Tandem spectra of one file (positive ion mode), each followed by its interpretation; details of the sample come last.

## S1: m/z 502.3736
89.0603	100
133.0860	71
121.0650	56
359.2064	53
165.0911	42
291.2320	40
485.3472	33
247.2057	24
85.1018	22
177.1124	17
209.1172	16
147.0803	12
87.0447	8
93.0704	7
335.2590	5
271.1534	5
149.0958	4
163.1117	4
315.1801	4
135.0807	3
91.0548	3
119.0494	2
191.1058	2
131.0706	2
[M+NH4]+ of C27H48O7; a weak lead is CCCCCCCCCc1ccc(OCCOCCOCCOCCOCCOCCO)cc1 or something close to it. (p = 0.51). Observed at 405 s.
Assigned peaks: 485.3472 C27H49O7+ loss of NH3; 359.2064 C18H31O7+; 271.1534 C14H23O5+; 247.2057 C17H27O+; 209.1172 C12H17O3+; 165.0911 C10H13O2+; 163.1117 C11H15O+; 149.0958 C10H13O+; 147.0803 C10H11O+; 121.0650 C8H9O+; 93.0704 C7H9+; 87.0447 C4H7O2+; 85.1018 C6H13+
Candidates for C27H48O7 [M+NH4]+, with the chance of each: CCCCCCC(C)(C)c1ccc(OCCOCCOCCOCCOCCOCCO)cc1: 21%; CCCCCCCCCc1ccc(OCCOCCOCCOCCOCCOCCO)cc1: 14%; none of these: 65%

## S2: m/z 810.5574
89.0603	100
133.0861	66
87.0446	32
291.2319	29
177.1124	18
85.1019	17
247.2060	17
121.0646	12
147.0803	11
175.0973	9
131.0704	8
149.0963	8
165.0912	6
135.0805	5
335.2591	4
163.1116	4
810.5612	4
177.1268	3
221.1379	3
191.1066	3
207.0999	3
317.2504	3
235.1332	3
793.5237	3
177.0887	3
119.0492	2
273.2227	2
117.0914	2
[M+NH4]+ of C41H76O14; a weak lead is CCCCCCCCCc1ccc(OCCOCCOCCOCCOCCOCCOCCOCCOCCOCCOCCOCCOCCO)cc1 or something close to it. (p = 0.52). Observed at 401 s.
Assigned peaks: 810.5612 C41H80NO14+ (precursor); 335.2591 C21H35O3+; 291.2319 C19H31O2+; 247.2060 C17H27O+; 177.1124 C8H17O4+; 175.0973 C8H15O4+; 165.0912 C10H13O2+; 149.0963 C10H13O+; 147.0803 C10H11O+; 135.0805 C9H11O+; 133.0861 C6H13O3+; 131.0704 C6H11O3+; 121.0646 C8H9O+; 89.0603 C4H9O2+; 87.0446 C4H7O2+; 85.1019 C6H13+
Candidates for C41H76O14 [M+NH4]+, with the chance of each: CCCCCCCCCc1ccc(OCCOCCOCCOCCOCCOCCOCCOCCOCCOCCOCCOCCOCCO)cc1: 23%; CCCCCCC(C)(C)c1ccc(OCCOCCOCCOCCOCCOCCOCCOCCOCCOCCOCCOCCOCCO)cc1: 5%; CCC(C)CCC(CC)c1ccc(OCCOCCOCCOCCOCCOCCOCCOCCOCCOCCOCCOCCOCCO)cc1: 5%; CCCCCC(C)(CC)c1ccc(OCCOCCOCCOCCOCCOCCOCCOCCOCCOCCOCCOCCOCCO)cc1: 3%; none of these: 64%

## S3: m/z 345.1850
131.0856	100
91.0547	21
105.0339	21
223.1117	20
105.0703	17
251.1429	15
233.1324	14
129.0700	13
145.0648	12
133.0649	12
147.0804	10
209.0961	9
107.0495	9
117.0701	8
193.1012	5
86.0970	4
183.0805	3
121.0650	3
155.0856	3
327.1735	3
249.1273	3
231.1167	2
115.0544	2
Best ion formula, uncertain: C24H25O2+. (p = 0.84). Observed at 399 s.
Assigned peaks: 251.1429 C18H19O+ loss of C6H6O; 233.1324 C18H17+; 223.1117 C16H15O+; 209.0961 C15H13O+; 193.1012 C15H13+; 147.0804 C10H11O+; 145.0648 C10H9O+; 133.0649 C9H9O+; 131.0856 C10H11+; 129.0700 C10H9+; 117.0701 C9H9+; 107.0495 C7H7O+; 105.0703 C8H9+; 105.0339 C7H5O+; 91.0547 C7H7+

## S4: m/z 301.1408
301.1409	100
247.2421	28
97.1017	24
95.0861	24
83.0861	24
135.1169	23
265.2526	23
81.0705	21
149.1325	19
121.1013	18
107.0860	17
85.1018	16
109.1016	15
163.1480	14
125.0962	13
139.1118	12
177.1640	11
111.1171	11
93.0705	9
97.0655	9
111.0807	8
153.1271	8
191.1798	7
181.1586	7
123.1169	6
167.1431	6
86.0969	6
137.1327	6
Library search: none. No formula scored well. Low-mass fragments fit 163.1480 C12H19+, 149.1325 C11H17+, 137.1327 C10H17+, 135.1169 C10H15+, 123.1169 C9H15+, 121.1013 C9H13+, 111.1171 C8H15+, 111.0807 C7H11O+, 109.1016 C8H13+, 107.0860 C8H11+, 97.1017 C7H13+, 97.0655 C6H9O+, 95.0861 C7H11+, 93.0705 C7H9+, 86.0969 C5H12N+, 85.1018 C6H13+, 83.0861 C6H11+, 81.0705 C6H9+. Observed at 403 s.

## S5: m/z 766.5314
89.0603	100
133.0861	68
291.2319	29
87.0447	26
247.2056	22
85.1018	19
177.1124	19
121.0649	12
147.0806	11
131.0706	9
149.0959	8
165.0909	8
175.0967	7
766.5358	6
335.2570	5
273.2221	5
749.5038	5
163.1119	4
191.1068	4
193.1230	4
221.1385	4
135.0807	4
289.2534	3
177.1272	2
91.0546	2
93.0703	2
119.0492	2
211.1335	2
[M+NH4]+ of C39H72O13; a weak lead is CCCCCCCCCc1ccc(OCCOCCOCCOCCOCCOCCOCCOCCOCCOCCOCCOCCO)cc1 or something close to it. (p = 0.52). Observed at 401 s.
Assigned peaks: 766.5358 C39H76NO13+ (precursor); 749.5038 C39H73O13+ loss of NH3; 335.2570 C21H35O3+; 291.2319 C19H31O2+; 273.2221 C19H29O+; 247.2056 C17H27O+; 191.1068 C12H15O2+; 177.1124 C8H17O4+; 175.0967 C8H15O4+; 165.0909 C10H13O2+; 163.1119 C11H15O+; 149.0959 C10H13O+; 147.0806 C10H11O+; 133.0861 C6H13O3+; 131.0706 C6H11O3+; 121.0649 C8H9O+; 89.0603 C4H9O2+; 87.0447 C4H7O2+; 85.1018 C6H13+
Candidates for C39H72O13 [M+NH4]+, with the chance of each: CCCCCCCCCc1ccc(OCCOCCOCCOCCOCCOCCOCCOCCOCCOCCOCCOCCO)cc1: 33%; CCCCCCC(C)(C)c1ccc(OCCOCCOCCOCCOCCOCCOCCOCCOCCOCCOCCOCCO)cc1: 4%; none of these: 63%

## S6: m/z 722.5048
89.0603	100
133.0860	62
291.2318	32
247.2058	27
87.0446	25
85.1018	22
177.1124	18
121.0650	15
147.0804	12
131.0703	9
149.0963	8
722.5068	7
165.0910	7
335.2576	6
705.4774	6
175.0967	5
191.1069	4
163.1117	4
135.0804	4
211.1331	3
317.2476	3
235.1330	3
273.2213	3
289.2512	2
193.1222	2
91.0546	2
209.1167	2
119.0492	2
[M+NH4]+ of C37H68O12; a weak lead is CCCCCCCCCc1ccc(OCCOCCOCCOCCOCCOCCOCCOCCOCCOCCOCCO)cc1 or something close to it. (p = 0.52). Observed at 402 s.
Assigned peaks: 722.5068 C37H72NO12+ (precursor); 705.4774 C37H69O12+ loss of NH3; 335.2576 C21H35O3+; 291.2318 C19H31O2+; 247.2058 C17H27O+; 177.1124 C8H17O4+; 175.0967 C8H15O4+; 165.0910 C10H13O2+; 149.0963 C10H13O+; 147.0804 C10H11O+; 133.0860 C6H13O3+; 131.0703 C6H11O3+; 121.0650 C8H9O+; 89.0603 C4H9O2+; 87.0446 C4H7O2+; 85.1018 C6H13+
Candidates for C37H68O12 [M+NH4]+, with the chance of each: CCCCCCCCCc1ccc(OCCOCCOCCOCCOCCOCCOCCOCCOCCOCCOCCO)cc1: 34%; CCCCCCC(C)(C)c1ccc(OCCOCCOCCOCCOCCOCCOCCOCCOCCOCCOCCO)cc1: 9%; CCC(C)CCC(CC)c1ccc(OCCOCCOCCOCCOCCOCCOCCOCCOCCOCCOCCO)cc1: 4%; none of these: 53%

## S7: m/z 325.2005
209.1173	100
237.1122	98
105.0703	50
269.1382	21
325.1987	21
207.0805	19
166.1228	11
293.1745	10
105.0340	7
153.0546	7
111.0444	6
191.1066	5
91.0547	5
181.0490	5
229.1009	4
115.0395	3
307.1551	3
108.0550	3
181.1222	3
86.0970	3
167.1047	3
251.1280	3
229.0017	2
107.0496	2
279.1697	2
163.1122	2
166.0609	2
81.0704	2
Likely formula C18H28O5 ([M+H]+, ion C18H29O5+). (p = 0.80). Observed at 388 s.
Assigned peaks: 325.1987 C18H29O5+ (precursor); 293.1745 C17H25O4+ loss of CH4O; 269.1382 C14H21O5+ loss of C4H8; 237.1122 C13H17O4+ loss of C5H12O; 209.1173 C12H17O3+; 191.1066 C12H15O2+; 181.0490 C9H9O4+; 153.0546 C8H9O3+; 111.0444 C6H7O2+; 105.0703 C8H9+; 105.0340 C7H5O+; 91.0547 C7H7+

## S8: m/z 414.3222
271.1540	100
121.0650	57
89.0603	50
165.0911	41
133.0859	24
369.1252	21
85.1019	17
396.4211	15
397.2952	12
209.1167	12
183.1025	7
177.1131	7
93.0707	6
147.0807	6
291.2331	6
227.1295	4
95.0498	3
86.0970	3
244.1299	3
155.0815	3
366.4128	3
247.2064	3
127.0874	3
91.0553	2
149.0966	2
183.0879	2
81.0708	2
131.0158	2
Likely formula C23H40O5 ([M+NH4]+, ion C23H44NO5+). (p = 0.98). Observed at 407 s.
Assigned peaks: 397.2952 C23H41O5+ loss of NH3; 271.1540 C14H23O5+; 209.1167 C12H17O3+; 183.1025 C10H15O3+; 165.0911 C10H13O2+; 147.0807 C10H11O+; 121.0650 C8H9O+; 93.0707 C7H9+; 85.1019 C6H13+
Candidates for C23H40O5 [M+NH4]+, with the chance of each: CCCCCCC(C)(C)c1ccc(OCCOCCOCCOCCO)cc1: 30%; none of these: 70%

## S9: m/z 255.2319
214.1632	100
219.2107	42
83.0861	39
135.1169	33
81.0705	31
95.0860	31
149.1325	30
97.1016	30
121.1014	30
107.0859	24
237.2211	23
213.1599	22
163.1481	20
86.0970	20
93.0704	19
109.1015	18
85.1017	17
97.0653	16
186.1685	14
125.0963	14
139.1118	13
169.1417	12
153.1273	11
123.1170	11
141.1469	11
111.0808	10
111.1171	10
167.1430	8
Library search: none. No formula scored well. Losses from the precursor: H2O to 237.2211, 2 H2O to 219.2107. Low-mass fragments fit 123.1170 C9H15+, 111.1171 C8H15+, 111.0808 C7H11O+, 109.1015 C8H13+, 97.1016 C7H13+, 97.0653 C6H9O+, 95.0860 C7H11+, 85.1017 C6H13+, 83.0861 C6H11+, 81.0705 C6H9+. Observed at 391 s.

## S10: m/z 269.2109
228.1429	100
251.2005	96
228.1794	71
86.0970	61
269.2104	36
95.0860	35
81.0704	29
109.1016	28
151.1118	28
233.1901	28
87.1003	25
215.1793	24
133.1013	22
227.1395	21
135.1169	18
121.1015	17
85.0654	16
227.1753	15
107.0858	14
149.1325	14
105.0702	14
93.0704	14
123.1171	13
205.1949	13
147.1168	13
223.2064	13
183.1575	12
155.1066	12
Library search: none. No formula scored well. Losses from the precursor: H2O to 251.2005, 2 H2O to 233.1901, 3 H2O to 215.1793, CH2O2 + H2O to 205.1949. Low-mass fragments fit 149.1325 C11H17+, 135.1169 C10H15+, 123.1171 C9H15+, 121.1015 C9H13+, 109.1016 C8H13+, 107.0858 C8H11+, 95.0860 C7H11+, 93.0704 C7H9+, 85.0654 C5H9O+, 81.0704 C6H9+. Observed at 388 s.

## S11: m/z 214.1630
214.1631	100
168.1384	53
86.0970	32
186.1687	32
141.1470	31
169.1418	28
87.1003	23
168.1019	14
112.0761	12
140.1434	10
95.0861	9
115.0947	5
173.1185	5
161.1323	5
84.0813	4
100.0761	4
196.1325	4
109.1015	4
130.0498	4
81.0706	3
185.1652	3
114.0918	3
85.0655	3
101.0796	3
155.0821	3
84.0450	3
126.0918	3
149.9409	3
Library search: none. No formula scored well. Losses from the precursor: CO to 186.1687, CH3NO to 169.1418. Low-mass fragments fit 140.1434 C9H18N+, 109.1015 C8H13+, 95.0861 C7H11+, 86.0970 C5H12N+, 84.0813 C5H10N+, 81.0706 C6H9+. Observed at 408 s.

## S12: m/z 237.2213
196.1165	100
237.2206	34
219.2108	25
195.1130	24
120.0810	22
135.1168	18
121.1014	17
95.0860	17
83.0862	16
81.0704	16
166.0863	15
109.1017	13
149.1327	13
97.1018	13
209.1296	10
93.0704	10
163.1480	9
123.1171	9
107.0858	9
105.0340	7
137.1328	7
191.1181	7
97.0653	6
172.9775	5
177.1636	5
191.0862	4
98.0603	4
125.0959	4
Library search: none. No formula scored well. Losses from the precursor: H2O to 219.2108. Low-mass fragments fit 163.1480 C12H19+, 149.1327 C11H17+, 137.1328 C10H17+, 135.1168 C10H15+, 123.1171 C9H15+, 121.1014 C9H13+, 109.1017 C8H13+, 107.0858 C8H11+, 97.1018 C7H13+, 97.0653 C6H9O+, 95.0860 C7H11+, 93.0704 C7H9+, 83.0862 C6H11+, 81.0704 C6H9+. Observed at 390 s.

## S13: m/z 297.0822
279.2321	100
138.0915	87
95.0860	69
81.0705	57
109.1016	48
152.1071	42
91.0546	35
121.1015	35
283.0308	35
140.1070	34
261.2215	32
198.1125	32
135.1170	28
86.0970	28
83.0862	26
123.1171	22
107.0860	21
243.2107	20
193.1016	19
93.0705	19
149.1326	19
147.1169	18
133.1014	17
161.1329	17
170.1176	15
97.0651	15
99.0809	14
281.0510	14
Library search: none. No formula scored well. Low-mass fragments fit 97.0651 C6H9O+, 95.0860 C7H11+, 93.0705 C7H9+, 91.0546 C7H7+, 86.0970 C5H12N+, 83.0862 C6H11+, 81.0705 C6H9+. Observed at 400 s.

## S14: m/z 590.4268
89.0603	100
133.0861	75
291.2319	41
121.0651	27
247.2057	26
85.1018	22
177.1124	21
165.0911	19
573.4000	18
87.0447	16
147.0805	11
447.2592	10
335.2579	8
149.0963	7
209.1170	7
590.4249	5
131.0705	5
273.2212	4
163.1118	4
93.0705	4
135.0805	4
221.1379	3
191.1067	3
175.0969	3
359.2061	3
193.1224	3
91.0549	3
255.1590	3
[M+NH4]+ of C31H56O9; a weak lead is CCCCCCCCCc1ccc(OCCOCCOCCOCCOCCOCCOCCOCCO)cc1 or something close to it. (p = 0.52). Observed at 404 s.
Assigned peaks: 590.4249 C31H60NO9+ (precursor); 573.4000 C31H57O9+ loss of NH3; 447.2592 C22H39O9+; 291.2319 C19H31O2+; 273.2212 C19H29O+; 247.2057 C17H27O+; 209.1170 C12H17O3+; 165.0911 C10H13O2+; 163.1118 C11H15O+; 149.0963 C10H13O+; 147.0805 C10H11O+; 131.0705 C6H11O3+; 121.0651 C8H9O+; 87.0447 C4H7O2+; 85.1018 C6H13+
Candidates for C31H56O9 [M+NH4]+, with the chance of each: CCCCCCCCCc1ccc(OCCOCCOCCOCCOCCOCCOCCOCCO)cc1: 30%; CCCCCCC(C)(C)c1ccc(OCCOCCOCCOCCOCCOCCOCCOCCO)cc1: 20%; none of these: 50%

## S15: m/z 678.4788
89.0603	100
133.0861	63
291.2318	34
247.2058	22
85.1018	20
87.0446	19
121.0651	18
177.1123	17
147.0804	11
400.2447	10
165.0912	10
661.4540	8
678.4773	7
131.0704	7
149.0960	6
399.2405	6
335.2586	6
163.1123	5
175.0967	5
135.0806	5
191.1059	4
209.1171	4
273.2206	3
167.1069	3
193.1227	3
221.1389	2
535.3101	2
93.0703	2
[M+NH4]+ of C35H64O11; a weak lead is CCCCCCCCCc1ccc(OCCOCCOCCOCCOCCOCCOCCOCCOCCOCCO)cc1 or something close to it. (p = 0.52). Observed at 403 s.
Assigned peaks: 678.4773 C35H68NO11+ (precursor); 661.4540 C35H65O11+ loss of NH3; 400.2447 C21H36O7+•; 335.2586 C21H35O3+; 291.2318 C19H31O2+; 247.2058 C17H27O+; 191.1059 C12H15O2+; 177.1123 C8H17O4+; 175.0967 C8H15O4+; 165.0912 C10H13O2+; 163.1123 C11H15O+; 149.0960 C10H13O+; 147.0804 C10H11O+; 135.0806 C9H11O+; 133.0861 C6H13O3+; 131.0704 C6H11O3+; 121.0651 C8H9O+; 89.0603 C4H9O2+; 87.0446 C4H7O2+; 85.1018 C6H13+
Candidates for C35H64O11 [M+NH4]+, with the chance of each: CCCCCCCCCc1ccc(OCCOCCOCCOCCOCCOCCOCCOCCOCCOCCO)cc1: 18%; CCCCCCC(C)(C)c1ccc(OCCOCCOCCOCCOCCOCCOCCOCCOCCOCCO)cc1: 14%; CC(C)CC(C)CC(C)c1ccc(OCCOCCOCCOCCOCCOCCOCCOCCOCCOCCO)cc1: 6%; none of these: 62%

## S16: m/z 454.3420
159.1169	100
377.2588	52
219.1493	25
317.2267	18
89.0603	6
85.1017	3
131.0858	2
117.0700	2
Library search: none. Candidate ion formulas, none certain: C28H44N3O2+, score 0.33. Low-mass fragments fit 159.1169 C12H15+, 89.0603 C4H9O2+. Observed at 399 s.

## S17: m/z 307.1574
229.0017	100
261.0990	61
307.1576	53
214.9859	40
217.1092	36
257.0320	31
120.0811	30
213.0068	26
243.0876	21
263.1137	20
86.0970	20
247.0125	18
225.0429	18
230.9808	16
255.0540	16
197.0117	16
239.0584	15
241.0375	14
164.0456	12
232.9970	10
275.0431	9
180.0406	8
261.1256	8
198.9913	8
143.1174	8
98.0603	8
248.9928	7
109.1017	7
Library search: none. No formula scored well. Low-mass fragments fit 120.0811 C8H10N+, 109.1017 C8H13+, 98.0603 C5H8NO+, 86.0970 C5H12N+. Observed at 408 s.

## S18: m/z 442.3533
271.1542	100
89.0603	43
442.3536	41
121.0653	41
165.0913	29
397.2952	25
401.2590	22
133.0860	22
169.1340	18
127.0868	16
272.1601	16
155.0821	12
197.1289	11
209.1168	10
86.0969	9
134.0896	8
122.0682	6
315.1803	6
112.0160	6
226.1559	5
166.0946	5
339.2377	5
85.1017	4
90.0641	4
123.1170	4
Likely formula C25H44O5 ([M+NH4]+, ion C25H48NO5+). (p = 0.84). Observed at 407 s.
Assigned peaks: 442.3536 C25H48NO5+ (precursor); 397.2952 C23H41O5+ loss of C2H7N; 271.1542 C14H23O5+; 209.1168 C12H17O3+; 165.0913 C10H13O2+; 121.0653 C8H9O+; 85.1017 C6H13+

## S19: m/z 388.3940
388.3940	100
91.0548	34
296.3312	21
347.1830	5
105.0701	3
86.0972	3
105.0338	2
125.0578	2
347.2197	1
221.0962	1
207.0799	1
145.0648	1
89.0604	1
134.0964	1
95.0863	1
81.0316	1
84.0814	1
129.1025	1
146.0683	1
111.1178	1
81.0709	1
[M]+ of C27H50N; probably N-Benzyldimethylstearyl ammonium, CCCCCCCCCCCCCCCCCC[N+](C)(C)Cc1ccccc1 or a near isomer. Likely class: Benzene and substituted derivatives. (p = 0.77). Observed at 389 s.
Assigned peaks: 388.3940 C27H50N+ (precursor); 296.3312 C20H42N+ loss of C7H8; 105.0701 C8H9+; 91.0548 C7H7+; 86.0972 C5H12N+
Candidates for C27H50N [M]+, with the chance of each: N-Benzyldimethylstearyl ammonium, CCCCCCCCCCCCCCCCCC[N+](C)(C)Cc1ccccc1: 29%; none of these: 71%

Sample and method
MS platform: Q Exactive
Medium: iron-free medium
Extract: PPL SPE, acidified to pH 2
Run type: medium control
Study: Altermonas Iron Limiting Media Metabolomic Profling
